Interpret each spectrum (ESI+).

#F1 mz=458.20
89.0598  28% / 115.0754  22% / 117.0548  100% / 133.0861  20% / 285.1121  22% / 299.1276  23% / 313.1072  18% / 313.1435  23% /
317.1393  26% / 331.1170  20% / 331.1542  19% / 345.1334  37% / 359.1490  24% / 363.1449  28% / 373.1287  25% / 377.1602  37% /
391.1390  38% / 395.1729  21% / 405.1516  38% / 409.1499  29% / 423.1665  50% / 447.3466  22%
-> Small ions: 133.0861 C6H13O3+, 117.0548 C5H9O3+, 115.0754 C6H11O2+, 89.0598 C4H9O2+. Commonly read as 133.0861 (polyethylene glycol unit), 89.0598 (polyethylene glycol unit), though other structures fit. No formula scored well. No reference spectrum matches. tR 5.7 min.

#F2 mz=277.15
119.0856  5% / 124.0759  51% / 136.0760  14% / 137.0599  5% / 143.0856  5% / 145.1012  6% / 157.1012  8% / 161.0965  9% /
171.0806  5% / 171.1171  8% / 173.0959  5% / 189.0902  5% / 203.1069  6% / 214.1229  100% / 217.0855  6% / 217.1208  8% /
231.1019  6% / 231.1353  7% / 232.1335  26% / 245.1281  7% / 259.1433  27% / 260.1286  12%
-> No formula scored well. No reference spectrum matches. tR 5.7 min.

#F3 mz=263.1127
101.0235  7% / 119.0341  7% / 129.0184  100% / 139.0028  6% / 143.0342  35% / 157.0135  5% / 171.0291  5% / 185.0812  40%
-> Small ions: 143.0342 C6H7O4+, 129.0184 C5H5O4+, 119.0341 C4H7O4+, 101.0235 C4H5O3+. No formula scored well. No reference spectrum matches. tR 5.7 min.

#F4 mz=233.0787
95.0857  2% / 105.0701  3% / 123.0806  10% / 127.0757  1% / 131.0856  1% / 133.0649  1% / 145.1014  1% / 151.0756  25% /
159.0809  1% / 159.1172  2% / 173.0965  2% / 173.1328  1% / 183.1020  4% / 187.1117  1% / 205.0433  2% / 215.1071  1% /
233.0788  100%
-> Small ions: 151.0756 C9H11O2+, 123.0806 C8H11O+, 105.0701 C8H9+, 95.0857 C7H11+. No formula scored well. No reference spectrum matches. tR 5.7 min.

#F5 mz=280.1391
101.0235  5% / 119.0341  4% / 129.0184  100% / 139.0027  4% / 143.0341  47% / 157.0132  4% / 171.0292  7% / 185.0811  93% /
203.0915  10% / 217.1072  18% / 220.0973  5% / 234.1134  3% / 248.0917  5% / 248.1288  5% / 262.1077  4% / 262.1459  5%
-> No formula scored well. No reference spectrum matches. tR 5.7 min.

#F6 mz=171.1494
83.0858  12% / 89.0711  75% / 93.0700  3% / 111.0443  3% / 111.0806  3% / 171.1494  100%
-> Small ions: 89.0711 C3H9N2O+, 83.0858 C6H11+. No formula scored well. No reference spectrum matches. tR 5.7 min.

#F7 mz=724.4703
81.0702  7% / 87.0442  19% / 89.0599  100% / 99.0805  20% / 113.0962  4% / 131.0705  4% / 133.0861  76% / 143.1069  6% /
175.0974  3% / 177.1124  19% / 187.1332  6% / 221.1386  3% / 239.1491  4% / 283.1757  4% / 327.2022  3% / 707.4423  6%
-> Small ions: 143.1069 C8H15O2+, 133.0861 C6H13O3+, 99.0805 C6H11O+, 89.0599 C4H9O2+, 87.0442 C4H7O2+, 81.0702 C6H9+. Commonly read as 133.0861 (polyethylene glycol unit), 89.0599 (polyethylene glycol unit), though other structures fit. No formula scored well. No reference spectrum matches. tR 5.7 min.

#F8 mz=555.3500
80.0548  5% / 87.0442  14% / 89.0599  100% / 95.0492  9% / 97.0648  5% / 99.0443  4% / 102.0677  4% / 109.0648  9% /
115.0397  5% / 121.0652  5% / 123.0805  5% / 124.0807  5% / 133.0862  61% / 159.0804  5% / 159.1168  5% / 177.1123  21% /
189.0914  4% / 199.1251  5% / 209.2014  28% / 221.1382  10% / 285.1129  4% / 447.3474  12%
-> Small ions: 133.0862 C6H13O3+, 121.0652 C8H9O+, 109.0648 C7H9O+, 95.0492 C6H7O+, 89.0599 C4H9O2+, 87.0442 C4H7O2+. Commonly read as 133.0862 (polyethylene glycol unit), 89.0599 (polyethylene glycol unit), though other structures fit. No formula scored well. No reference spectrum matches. tR 5.7 min.

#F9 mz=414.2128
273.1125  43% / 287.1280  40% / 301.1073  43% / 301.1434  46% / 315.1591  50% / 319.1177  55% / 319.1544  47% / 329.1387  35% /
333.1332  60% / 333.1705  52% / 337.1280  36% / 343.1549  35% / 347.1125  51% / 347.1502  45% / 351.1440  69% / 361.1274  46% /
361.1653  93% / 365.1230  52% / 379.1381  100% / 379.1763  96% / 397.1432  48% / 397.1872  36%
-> No formula scored well. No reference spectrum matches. tR 5.7 min.

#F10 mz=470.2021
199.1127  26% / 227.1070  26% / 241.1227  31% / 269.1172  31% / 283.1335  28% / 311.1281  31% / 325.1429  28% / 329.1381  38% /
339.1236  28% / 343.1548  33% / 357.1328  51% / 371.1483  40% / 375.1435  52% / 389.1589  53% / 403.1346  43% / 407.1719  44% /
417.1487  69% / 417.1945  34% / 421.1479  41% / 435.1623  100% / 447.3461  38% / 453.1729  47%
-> No formula scored well. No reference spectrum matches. tR 5.7 min.

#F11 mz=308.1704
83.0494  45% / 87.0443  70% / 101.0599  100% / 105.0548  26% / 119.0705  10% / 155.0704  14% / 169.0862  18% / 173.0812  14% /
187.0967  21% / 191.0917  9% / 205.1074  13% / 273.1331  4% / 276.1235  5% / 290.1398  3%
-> Small ions: 173.0812 C8H13O4+, 119.0705 C5H11O3+, 105.0548 C4H9O3+, 101.0599 C5H9O2+, 87.0443 C4H7O2+, 83.0494 C5H7O+. No formula scored well. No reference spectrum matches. tR 5.8 min.

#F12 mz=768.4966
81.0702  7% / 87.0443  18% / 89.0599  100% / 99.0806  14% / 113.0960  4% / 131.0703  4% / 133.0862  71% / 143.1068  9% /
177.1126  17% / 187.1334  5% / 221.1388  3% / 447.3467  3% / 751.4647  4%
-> Small ions: 143.1068 C8H15O2+, 133.0862 C6H13O3+, 99.0806 C6H11O+, 89.0599 C4H9O2+, 87.0443 C4H7O2+, 81.0702 C6H9+. Commonly read as 133.0862 (polyethylene glycol unit), 89.0599 (polyethylene glycol unit), though other structures fit. No formula scored well. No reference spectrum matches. tR 5.8 min.

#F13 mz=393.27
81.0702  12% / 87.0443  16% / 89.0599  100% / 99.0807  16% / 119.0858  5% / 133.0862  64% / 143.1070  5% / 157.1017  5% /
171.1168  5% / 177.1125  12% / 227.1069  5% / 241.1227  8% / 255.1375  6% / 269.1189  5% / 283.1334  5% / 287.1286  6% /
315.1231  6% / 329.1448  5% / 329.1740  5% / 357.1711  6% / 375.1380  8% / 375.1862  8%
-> Small ions: 171.1168 C13H15+, 143.1070 C8H15O2+, 133.0862 C6H13O3+, 119.0858 C9H11+, 99.0807 C6H11O+, 89.0599 C4H9O2+, 87.0443 C4H7O2+, 81.0702 C6H9+. Commonly read as 133.0862 (polyethylene glycol unit), 89.0599 (polyethylene glycol unit), though other structures fit. No formula scored well. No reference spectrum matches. tR 5.8 min.

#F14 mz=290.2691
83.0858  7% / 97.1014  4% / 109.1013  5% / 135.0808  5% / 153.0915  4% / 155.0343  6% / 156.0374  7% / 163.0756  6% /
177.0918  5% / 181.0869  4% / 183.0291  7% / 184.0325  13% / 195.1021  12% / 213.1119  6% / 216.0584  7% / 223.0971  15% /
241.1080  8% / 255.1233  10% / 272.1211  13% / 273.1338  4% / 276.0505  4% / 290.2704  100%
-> Small ions: 83.0858 C6H11+. No formula scored well. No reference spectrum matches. tR 5.8 min.

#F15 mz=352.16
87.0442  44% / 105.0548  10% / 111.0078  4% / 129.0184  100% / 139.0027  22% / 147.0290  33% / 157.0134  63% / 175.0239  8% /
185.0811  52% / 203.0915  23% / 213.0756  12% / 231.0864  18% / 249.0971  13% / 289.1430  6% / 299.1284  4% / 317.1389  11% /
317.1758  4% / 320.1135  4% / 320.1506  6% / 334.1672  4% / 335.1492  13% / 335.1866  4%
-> Small ions: 147.0290 C5H7O5+, 129.0184 C5H5O4+, 105.0548 C4H9O3+, 87.0442 C4H7O2+. No formula scored well. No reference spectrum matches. tR 5.8 min.

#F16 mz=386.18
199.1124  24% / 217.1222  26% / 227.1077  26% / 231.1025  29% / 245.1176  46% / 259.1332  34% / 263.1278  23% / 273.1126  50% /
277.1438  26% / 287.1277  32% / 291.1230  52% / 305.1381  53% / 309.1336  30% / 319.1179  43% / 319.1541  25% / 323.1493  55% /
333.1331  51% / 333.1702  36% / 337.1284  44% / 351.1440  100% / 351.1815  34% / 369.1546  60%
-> No formula scored well. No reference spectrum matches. tR 5.8 min.

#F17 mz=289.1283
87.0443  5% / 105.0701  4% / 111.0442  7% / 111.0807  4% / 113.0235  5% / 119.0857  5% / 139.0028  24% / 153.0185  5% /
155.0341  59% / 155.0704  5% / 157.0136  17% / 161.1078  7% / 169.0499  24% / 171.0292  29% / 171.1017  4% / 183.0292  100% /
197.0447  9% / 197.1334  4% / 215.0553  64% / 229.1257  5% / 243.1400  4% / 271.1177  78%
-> Small ions: 171.0292 C7H7O5+, 169.0499 C8H9O4+, 161.1078 C10H13N2+, 157.0136 C6H5O5+, 155.0341 C7H7O4+, 111.0442 C6H7O2+, 87.0443 C4H7O2+. No formula scored well. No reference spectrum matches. tR 5.9 min.

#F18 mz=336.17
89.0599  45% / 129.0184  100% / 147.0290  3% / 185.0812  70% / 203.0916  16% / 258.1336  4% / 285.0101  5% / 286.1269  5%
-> Small ions: 129.0184 C5H5O4+, 89.0599 C4H9O2+. Commonly read as 89.0599 (polyethylene glycol unit), though other structures fit. No formula scored well. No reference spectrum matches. tR 5.9 min.

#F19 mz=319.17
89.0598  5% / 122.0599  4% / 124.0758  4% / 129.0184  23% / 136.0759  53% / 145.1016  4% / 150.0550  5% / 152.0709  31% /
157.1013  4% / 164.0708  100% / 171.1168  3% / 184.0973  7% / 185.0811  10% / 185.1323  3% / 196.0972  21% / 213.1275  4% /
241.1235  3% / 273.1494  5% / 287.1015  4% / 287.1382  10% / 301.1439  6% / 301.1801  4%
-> Small ions: 129.0184 C5H5O4+, 89.0598 C4H9O2+. No formula scored well. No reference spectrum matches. tR 5.9 min.

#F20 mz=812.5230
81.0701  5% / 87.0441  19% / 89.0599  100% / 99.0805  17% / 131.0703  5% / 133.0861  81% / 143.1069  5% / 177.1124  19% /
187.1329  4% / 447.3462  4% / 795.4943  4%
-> Small ions: 143.1069 C8H15O2+, 133.0861 C6H13O3+, 131.0703 C6H11O3+, 99.0805 C6H11O+, 89.0599 C4H9O2+, 87.0441 C4H7O2+, 81.0701 C6H9+. Commonly read as 133.0861 (polyethylene glycol unit), 89.0599 (polyethylene glycol unit), though other structures fit. No formula scored well. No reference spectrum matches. tR 5.9 min.

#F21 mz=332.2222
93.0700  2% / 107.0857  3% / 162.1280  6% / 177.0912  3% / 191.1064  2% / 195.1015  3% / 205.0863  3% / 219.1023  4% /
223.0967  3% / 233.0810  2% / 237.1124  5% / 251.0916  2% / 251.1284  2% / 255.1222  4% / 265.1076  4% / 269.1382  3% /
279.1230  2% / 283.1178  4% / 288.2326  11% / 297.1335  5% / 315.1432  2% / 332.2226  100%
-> Small ions: 162.1280 C11H16N+, 107.0857 C8H11+, 93.0700 C7H9+. No formula scored well. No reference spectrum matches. tR 5.9 min.

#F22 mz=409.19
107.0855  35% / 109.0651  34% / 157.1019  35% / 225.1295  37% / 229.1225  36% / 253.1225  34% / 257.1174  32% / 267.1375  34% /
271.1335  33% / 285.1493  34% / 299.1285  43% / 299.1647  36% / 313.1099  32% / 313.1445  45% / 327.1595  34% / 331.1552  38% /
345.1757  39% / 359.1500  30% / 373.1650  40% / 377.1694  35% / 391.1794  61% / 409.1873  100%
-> Reads as calcium adduct ion (CaC17H36NO5Cl+). A better scan would help confirm this. tR 5.9 min.

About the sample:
Source given for the study: environmental samples
Acquired on: Q Exactive
Study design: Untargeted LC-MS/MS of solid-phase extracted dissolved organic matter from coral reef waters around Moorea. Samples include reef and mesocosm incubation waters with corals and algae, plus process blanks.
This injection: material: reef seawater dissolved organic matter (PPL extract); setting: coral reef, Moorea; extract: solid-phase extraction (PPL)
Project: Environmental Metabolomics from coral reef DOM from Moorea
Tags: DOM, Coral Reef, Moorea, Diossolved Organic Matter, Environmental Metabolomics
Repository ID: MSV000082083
